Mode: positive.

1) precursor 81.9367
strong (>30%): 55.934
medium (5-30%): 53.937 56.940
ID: Likely inorganic or metal-containing ion. RT 0.1 min.

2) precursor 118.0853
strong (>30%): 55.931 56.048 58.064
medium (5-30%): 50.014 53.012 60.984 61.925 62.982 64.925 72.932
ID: Ion formula C5H12NO2+; adduct and structure open. A better scan would help confirm this. RT 0.1 min.
Peak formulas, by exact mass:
56.048 C3H6N+ (C2H6O2 lost)
58.064 C3H8N+ (C2H4O2 lost)

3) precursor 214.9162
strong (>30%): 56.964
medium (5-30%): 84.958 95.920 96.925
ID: Likely inorganic or metal-containing ion. RT 0.3 min.

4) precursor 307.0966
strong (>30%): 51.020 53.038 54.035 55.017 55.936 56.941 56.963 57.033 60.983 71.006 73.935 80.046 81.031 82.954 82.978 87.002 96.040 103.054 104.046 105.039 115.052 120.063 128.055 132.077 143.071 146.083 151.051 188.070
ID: Fragments with one fitting formula: 57.033 C3H5O+, 55.017 C3H3O+. No confident formula. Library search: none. RT 0.5 min.

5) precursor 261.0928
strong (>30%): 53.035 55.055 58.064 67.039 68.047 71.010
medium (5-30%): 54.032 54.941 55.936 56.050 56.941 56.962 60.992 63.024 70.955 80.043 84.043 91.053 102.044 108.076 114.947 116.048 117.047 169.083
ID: Fragments with one fitting formula: 58.064 C3H8N+, 56.050 C3H6N+, 55.055 C4H7+, 54.032 C3H4N+. No confident formula. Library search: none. RT 0.5 min.

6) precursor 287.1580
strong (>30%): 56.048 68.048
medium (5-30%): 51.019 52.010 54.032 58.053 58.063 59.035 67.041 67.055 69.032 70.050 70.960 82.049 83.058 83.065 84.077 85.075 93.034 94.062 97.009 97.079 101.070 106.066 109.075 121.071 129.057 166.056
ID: Fragments with one fitting formula: 106.066 C7H8N+, 101.070 C4H9N2O+, 85.075 C4H9N2+, 67.055 C5H7+, 56.048 C3H6N+. No confident formula. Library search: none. RT 0.5 min.

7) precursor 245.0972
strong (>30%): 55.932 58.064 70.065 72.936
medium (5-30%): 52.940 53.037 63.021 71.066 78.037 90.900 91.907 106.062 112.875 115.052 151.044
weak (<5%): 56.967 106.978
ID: Fragments with one fitting formula: 70.065 C4H8N+, 58.064 C3H8N+. No confident formula. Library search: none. RT 0.6 min.

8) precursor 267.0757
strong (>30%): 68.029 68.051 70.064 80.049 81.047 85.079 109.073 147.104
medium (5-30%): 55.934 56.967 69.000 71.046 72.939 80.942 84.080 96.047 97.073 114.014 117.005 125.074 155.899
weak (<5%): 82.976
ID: Tentative composition C15H11N2O3+. A better scan would help confirm this. Some main peaks are unassigned, so the spectrum may be mixed. RT 0.6 min.

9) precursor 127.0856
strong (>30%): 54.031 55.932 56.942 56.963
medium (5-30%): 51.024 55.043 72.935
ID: Tentative composition C6H11N2O+. A better scan would help confirm this. Some main peaks are unassigned, so the spectrum may be mixed. RT 0.6 min.

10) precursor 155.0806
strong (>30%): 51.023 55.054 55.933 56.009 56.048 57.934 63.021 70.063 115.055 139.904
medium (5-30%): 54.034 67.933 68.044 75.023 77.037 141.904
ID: Tentative composition C7H11N2O2+. Some main peaks are unassigned, so the spectrum may be mixed. RT 0.7 min.

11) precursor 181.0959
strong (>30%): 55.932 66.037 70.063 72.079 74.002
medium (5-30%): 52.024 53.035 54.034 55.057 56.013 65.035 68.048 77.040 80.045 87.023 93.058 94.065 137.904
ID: Tentative composition C9H13N2O2+. Some main peaks are unassigned, so the spectrum may be mixed. RT 0.7 min.

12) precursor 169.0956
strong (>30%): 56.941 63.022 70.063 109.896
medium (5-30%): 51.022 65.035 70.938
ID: Ion formula C8H13N2O2+; adduct and structure open. A better scan would help confirm this. Some main peaks are unassigned, so the spectrum may be mixed. RT 0.7 min.

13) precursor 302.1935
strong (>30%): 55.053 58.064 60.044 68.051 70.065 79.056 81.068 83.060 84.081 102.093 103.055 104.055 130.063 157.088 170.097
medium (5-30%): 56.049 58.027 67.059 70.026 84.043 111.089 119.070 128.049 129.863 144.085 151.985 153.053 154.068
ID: Ion C15H28NO5+, likely [M+H]+ of C15H27NO5; structure open. A better scan would help confirm this. RT 0.8 min.
Peak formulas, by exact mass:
55.053 C4H7+
56.049 C3H6N+
58.027 C2H4NO+
58.064 C3H8N+
60.044 C2H6NO+
68.051 C4H6N+
70.065 C4H8N+
84.043 C4H6NO+
84.081 C5H10N+
103.055 C8H7+ (C7H21NO5 lost)
119.070 C5H11O3+ (C10H17NO2 lost)
128.049 C9H6N+ (C6H22O5 lost)
130.063 C9H8N+ (C6H20O5 lost)
153.053 C8H9O3+ (C7H19NO2 lost)
170.097 C12H12N+ (C3H16O5 lost)
Structure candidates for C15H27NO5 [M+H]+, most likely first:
CC1(C)CC(OC(=O)CCC(=O)O)CC(C)(C)N1CCO (8%)
CC1(C)CC(O)CC(C)(C)N1CCOC(=O)CCC(=O)O (3%)
none of these (89%)

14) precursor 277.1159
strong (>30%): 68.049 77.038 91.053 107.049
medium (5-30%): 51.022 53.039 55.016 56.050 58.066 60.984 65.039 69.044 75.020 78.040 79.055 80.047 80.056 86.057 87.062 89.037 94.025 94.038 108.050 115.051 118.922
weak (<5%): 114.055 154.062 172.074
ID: Tentatively cyclo(3-Hydroxy-Pro-Tyr), O=C1NC(Cc2ccc(O)cc2)C(=O)N2CC(O)CC12 or a related isomer (C14H16N2O4, [M+H]+). Class: Carboxylic acids and derivatives. RT 0.8 min.
Peak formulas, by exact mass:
51.022 C4H3+
53.039 C4H5+
55.016 C3H3O+
56.050 C3H6N+
58.066 C3H8N+
65.039 C5H5+
68.049 C4H6N+
69.044 C3H5N2+
77.038 C6H5+
79.055 C6H7+ (C8H10N2O4 lost)
89.037 C7H5+ (C7H12N2O4 lost)
91.053 C7H7+ (C7H10N2O4 lost)
107.049 C7H7O+ (C7H10N2O3 lost)
114.055 C5H8NO2+ (C9H9NO2 lost)
115.051 C4H7N2O2+ (C10H10O2 lost)
172.074 C11H10NO+ (C3H7NO3 lost)
Structure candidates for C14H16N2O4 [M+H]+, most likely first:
cyclo(3-Hydroxy-Pro-Tyr), O=C1NC(Cc2ccc(O)cc2)C(=O)N2CC(O)CC12 (61%)
none of these (39%)

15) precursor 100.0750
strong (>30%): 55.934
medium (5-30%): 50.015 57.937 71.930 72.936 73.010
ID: Tentative composition C5H10NO+. Some main peaks are unassigned, so the spectrum may be mixed. RT 0.8 min.

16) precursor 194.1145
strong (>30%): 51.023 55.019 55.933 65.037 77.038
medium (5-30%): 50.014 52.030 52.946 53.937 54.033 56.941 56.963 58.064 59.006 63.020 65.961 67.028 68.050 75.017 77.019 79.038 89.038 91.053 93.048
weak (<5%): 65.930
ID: Fragments with one fitting formula: 68.050 C4H6N+, 58.064 C3H8N+, 55.019 C3H3O+, 54.033 C3H4N+. No confident formula. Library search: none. RT 0.9 min.

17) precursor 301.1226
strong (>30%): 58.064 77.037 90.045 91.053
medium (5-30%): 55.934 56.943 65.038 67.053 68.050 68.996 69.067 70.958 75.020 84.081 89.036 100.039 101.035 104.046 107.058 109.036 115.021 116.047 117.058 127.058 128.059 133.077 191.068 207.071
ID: Fragments with one fitting formula: 100.039 C4H6NO2+, 84.081 C5H10N+, 68.050 C4H6N+, 58.064 C3H8N+. No confident formula. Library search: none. RT 0.9 min.

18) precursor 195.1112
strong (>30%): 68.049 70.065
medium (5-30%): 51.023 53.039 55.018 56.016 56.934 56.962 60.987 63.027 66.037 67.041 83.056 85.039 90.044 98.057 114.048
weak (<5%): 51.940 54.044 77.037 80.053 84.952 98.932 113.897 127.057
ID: Tentatively O=C1C2CCCN2C(=O)C2CCCN12 or a related isomer (C10H14N2O2, [M+H]+). RT 0.9 min.
Peak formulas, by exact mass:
51.023 C4H3+ (C6H12N2O2 lost)
53.039 C4H5+ (C6H10N2O2 lost)
55.018 C3H3O+ (C7H12N2O lost)
68.049 C4H6N+ (C6H9NO2 lost)
70.065 C4H8N+ (C6H7NO2 lost)
77.037 C6H5+ (C4H10N2O2 lost)
85.039 C3H5N2O+ (C7H10O lost)
Structure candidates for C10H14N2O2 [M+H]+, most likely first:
O=C1C2CCCN2C(=O)C2CCCN12 (57%)
C=CCC1NC(=O)C2CCCN2C1=O (4%)
none of these (39%)

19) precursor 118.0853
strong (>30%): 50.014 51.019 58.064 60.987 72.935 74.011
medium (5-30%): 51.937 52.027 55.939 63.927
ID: Ion formula C5H12NO2+; adduct and structure open. A better scan would help confirm this. Some main peaks are unassigned, so the spectrum may be mixed. RT 0.9 min.

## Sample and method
Organism: Antarctic bacteria
Instrument: Agilent QTOF
Medium: CGA
Study: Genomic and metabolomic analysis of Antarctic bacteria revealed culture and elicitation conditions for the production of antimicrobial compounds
Tags: Metabolome, Antarctic, Bacteria
Repository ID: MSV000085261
